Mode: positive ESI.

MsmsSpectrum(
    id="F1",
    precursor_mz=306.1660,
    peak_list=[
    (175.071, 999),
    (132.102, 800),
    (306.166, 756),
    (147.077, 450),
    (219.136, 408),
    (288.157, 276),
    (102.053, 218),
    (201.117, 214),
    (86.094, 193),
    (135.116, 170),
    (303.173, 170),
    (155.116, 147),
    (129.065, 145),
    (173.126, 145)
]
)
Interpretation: Best ion formula, uncertain: C12H24N3O6+. Retention time: 0.8 min.

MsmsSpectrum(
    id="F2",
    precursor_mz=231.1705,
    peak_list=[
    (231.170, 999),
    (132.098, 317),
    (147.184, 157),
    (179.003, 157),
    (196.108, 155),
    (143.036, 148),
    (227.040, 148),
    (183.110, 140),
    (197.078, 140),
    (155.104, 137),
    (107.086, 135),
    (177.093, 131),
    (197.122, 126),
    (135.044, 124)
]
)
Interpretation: Best ion formula, uncertain: C11H23N2O3+. A better scan would help confirm this. Much of the strong signal is not assigned to this ion. Retention time: 1.5 min.

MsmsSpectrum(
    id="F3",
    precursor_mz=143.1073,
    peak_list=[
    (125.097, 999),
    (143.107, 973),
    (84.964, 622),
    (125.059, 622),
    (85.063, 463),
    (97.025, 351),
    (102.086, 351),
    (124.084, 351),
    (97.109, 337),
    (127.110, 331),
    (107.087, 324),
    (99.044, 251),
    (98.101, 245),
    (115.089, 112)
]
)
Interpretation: Likely formula C8H14O2 ([M+H]+, ion C8H15O2+). Much of the strong signal is not assigned to this ion. Retention time: 2.0 min.

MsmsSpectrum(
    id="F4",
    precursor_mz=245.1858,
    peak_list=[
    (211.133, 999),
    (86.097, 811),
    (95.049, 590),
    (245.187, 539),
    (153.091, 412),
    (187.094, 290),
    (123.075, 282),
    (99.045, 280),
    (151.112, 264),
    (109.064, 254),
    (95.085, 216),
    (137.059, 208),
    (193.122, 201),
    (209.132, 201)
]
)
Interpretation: Ranked ion formulas (unconfirmed): C12H25N2O3+ (score 0.61, explains 45%). The first would be C12H24N2O3 as [M+H]+. If C12H25N2O3+: fragments: 153.091 C9H13O2+, 151.112 C10H15O+, 123.075 C3H11N2O3+, 109.064 C7H9O+, 99.045 C5H7O2+, 95.085 C7H11+, 95.049 C6H7O+, 86.097 C5H12N+. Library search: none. Retention time: 2.3 min.

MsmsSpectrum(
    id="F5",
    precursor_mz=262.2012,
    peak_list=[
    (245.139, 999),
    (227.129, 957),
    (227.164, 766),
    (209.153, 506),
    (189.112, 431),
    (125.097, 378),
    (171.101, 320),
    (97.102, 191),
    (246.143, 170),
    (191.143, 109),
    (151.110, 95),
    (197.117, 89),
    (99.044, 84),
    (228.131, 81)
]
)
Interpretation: Best ion formula, uncertain: C13H28NO4+. Retention time: 3.0 min.

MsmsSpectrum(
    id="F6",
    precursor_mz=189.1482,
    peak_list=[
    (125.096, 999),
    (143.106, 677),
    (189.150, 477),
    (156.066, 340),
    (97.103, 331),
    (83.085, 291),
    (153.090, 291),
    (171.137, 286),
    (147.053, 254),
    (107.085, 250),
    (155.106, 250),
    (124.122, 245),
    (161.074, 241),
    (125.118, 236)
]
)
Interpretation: Likely formula C10H20O3 ([M+H]+, ion C10H21O3+). Retention time: 4.0 min.
Possible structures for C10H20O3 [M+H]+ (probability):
r-ethyl-3-hydroxyoctanoate, CCCCCC(O)CC(=O)OCC 17%
ethyl 8-hydroxyoctanoate, CCOC(=O)CCCCCCCO 7%
something else 76%
Assigned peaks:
83.085: C6H11+
107.085: C8H11+ (loss of C2H10O3)
125.096: C8H13O+ (loss of C2H8O2)
143.106: C8H15O2+ (loss of C2H6O)
155.106: C9H15O2+ (loss of CH6O)
171.137: C10H19O2+ (loss of H2O)
189.150: C10H21O3+ precursor

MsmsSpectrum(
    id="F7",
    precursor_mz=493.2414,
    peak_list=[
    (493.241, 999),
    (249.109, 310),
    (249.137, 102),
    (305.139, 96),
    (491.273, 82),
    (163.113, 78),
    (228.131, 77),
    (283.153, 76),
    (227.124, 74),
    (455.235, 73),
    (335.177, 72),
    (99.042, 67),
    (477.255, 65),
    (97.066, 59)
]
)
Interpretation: By mass alone: 163.113 C11H15O+. Formula: undetermined. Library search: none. Retention time: 4.8 min.

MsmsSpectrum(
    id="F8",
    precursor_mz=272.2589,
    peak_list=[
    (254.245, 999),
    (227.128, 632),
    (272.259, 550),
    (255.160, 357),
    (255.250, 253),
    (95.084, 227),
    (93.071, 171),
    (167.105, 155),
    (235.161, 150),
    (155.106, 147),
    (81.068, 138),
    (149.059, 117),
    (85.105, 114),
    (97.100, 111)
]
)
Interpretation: Composition C16H34NO2+; not identified further. Much of the strong signal is not assigned to this ion. Retention time: 5.0 min.

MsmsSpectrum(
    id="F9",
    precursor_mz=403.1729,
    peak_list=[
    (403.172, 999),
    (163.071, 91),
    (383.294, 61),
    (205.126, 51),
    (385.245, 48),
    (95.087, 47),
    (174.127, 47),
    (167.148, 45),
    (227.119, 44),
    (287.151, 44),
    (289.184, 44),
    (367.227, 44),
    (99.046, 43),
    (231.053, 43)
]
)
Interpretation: Best ion formula, uncertain: C20H28NaO7+. This ion alone may not settle the call. Retention time: 5.1 min.

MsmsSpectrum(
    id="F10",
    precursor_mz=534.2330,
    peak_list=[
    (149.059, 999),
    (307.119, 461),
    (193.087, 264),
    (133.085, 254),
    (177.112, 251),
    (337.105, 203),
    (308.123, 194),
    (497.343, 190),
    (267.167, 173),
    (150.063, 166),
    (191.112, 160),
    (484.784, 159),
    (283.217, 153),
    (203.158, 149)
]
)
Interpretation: Composition C27H36NO10+; not identified further. A better scan would help confirm this. Retention time: 5.9 min.

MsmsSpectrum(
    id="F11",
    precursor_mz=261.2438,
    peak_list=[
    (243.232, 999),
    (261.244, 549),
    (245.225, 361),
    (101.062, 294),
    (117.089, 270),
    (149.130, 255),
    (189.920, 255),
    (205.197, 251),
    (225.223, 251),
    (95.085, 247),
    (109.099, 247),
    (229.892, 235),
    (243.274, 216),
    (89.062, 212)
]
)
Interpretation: Best ion formula, uncertain: C15H33O3+. This ion alone may not settle the call. Much of the strong signal is not assigned to this ion. Retention time: 7.4 min.

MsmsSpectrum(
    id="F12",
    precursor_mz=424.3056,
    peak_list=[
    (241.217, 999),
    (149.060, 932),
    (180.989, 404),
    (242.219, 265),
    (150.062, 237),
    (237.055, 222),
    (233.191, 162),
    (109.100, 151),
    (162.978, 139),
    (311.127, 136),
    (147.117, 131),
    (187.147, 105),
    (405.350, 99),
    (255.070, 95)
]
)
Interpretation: Best ion formula, uncertain: C24H42NO5+. Retention time: 8.0 min.
Assigned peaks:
147.117: C11H15+
149.060: C9H9O2+
187.147: C14H19+
233.191: C16H25O+
241.217: C15H29O2+

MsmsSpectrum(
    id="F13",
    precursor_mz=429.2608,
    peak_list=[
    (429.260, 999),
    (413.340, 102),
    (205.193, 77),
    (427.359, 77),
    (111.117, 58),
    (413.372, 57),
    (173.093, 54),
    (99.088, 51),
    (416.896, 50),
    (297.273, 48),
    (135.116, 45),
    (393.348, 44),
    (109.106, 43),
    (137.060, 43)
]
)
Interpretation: Best ion formula, uncertain: C24H38NaO5+. This ion alone may not settle the call. Retention time: 8.1 min.

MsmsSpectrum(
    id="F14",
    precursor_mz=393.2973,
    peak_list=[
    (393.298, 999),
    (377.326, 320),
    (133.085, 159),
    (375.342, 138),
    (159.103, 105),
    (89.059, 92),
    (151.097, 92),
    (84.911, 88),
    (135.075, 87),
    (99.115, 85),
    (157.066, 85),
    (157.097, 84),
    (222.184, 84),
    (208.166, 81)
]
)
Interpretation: Best ion formula, uncertain: C22H42NaO4+. This spectrum alone may not be enough to confirm it. Retention time: 8.2 min.

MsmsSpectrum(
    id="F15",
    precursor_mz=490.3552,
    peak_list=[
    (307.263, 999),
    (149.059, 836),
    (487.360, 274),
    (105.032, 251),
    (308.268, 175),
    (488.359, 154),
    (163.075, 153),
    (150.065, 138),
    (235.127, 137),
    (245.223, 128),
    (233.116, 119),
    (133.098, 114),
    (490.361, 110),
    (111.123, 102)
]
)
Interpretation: Best ion formula, uncertain: C29H48NO5+. Retention time: 8.5 min.
Assigned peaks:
149.059: C9H9O2+
163.075: C10H11O2+
233.116: C14H17O3+
307.263: C20H35O2+

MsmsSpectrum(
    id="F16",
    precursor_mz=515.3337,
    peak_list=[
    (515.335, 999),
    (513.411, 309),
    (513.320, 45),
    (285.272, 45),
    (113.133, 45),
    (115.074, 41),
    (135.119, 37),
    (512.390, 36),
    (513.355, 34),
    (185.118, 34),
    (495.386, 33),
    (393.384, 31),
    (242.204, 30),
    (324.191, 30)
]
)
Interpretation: By mass alone: 113.133 C8H17+. Formula: undetermined. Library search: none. Retention time: 8.8 min.

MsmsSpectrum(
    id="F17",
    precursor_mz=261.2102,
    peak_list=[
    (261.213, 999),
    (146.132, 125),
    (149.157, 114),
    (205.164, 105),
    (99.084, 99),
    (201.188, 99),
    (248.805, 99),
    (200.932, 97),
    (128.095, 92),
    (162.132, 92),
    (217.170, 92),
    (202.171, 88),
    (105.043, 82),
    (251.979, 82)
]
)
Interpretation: Neutral losses: C2H4O2 to 201.188. Formula: undetermined. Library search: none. Retention time: 9.6 min.

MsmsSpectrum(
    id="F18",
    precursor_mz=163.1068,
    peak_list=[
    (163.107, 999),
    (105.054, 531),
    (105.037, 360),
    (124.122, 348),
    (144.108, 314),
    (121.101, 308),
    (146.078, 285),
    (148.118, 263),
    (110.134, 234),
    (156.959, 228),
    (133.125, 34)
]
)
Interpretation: By mass alone: 105.054 C4H9O3+. Formula: undetermined. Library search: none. Retention time: 9.7 min.

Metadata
Source: Homo sapiens
Instrument: maXis
Preparation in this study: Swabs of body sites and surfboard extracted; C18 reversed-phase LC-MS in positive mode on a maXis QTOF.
Method: C18 reversed phase, positive mode, maXis
Material: skin swab: Chest
Study: Surferbiome Ireland
